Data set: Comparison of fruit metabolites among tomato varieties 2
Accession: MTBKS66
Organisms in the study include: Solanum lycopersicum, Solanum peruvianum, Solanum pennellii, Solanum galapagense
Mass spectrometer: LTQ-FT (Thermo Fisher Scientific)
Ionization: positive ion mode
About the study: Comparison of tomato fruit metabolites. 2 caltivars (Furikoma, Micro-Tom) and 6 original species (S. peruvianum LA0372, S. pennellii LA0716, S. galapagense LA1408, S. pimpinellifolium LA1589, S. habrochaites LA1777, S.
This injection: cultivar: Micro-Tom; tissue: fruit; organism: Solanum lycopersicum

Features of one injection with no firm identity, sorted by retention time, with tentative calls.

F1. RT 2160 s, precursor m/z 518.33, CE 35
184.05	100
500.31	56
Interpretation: Tentative composition C26H49NO7P+. This scan alone may not settle the call.

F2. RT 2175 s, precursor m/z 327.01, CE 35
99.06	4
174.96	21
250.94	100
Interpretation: Reads as inorganic or metal-containing ion. This scan alone may not settle the call.

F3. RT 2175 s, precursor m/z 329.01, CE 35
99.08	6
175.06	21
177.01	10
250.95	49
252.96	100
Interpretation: Reads as inorganic or metal-containing ion. This scan alone may not settle the call.

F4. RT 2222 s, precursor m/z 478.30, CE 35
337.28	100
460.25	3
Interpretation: Tentative composition C23H45NO7P+. This scan alone may not settle the call.

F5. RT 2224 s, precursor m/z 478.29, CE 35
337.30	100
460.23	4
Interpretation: A weak lead: LPE 18:2, C23H44NO7P, [M+H]+. This scan alone may not settle the call.

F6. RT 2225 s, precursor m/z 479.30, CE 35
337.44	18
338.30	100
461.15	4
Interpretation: A weak lead: LPE 18:2, C23H44NO7P, [M+H]+. The selected precursor is its M+1 isotope peak.

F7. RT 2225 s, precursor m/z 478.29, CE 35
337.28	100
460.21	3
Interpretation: Tentative composition C23H45NO7P+. This scan alone may not settle the call.

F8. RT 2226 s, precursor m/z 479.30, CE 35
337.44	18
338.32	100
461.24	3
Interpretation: Tentative composition C23H45NO7P+. The selected precursor is its M+1 isotope peak.

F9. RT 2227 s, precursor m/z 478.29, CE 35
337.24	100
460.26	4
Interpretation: A weak lead: LPE 18:2, C23H44NO7P, [M+H]+. This scan alone may not settle the call.

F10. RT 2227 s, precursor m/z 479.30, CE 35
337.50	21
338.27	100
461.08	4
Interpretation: Tentative composition C23H45NO7P+. The selected precursor is its M+1 isotope peak.

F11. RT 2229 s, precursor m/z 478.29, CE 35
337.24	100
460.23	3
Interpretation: Tentative composition C23H45NO7P+. This scan alone may not settle the call.

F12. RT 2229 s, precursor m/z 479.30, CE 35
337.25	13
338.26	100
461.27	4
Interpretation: A weak lead: LPE 18:2, C23H44NO7P, [M+H]+. The selected precursor is its M+1 isotope peak.

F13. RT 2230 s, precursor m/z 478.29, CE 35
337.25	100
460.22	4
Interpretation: A weak lead: LPE 18:2, C23H44NO7P, [M+H]+. This scan alone may not settle the call.

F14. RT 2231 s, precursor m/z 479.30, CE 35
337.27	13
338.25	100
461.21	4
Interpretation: A weak lead: LPE 18:2, C23H44NO7P, [M+H]+. The selected precursor is its M+1 isotope peak.

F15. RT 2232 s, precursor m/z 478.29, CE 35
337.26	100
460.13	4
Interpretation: A weak lead: LPE 18:2, C23H44NO7P, [M+H]+. This scan alone may not settle the call.
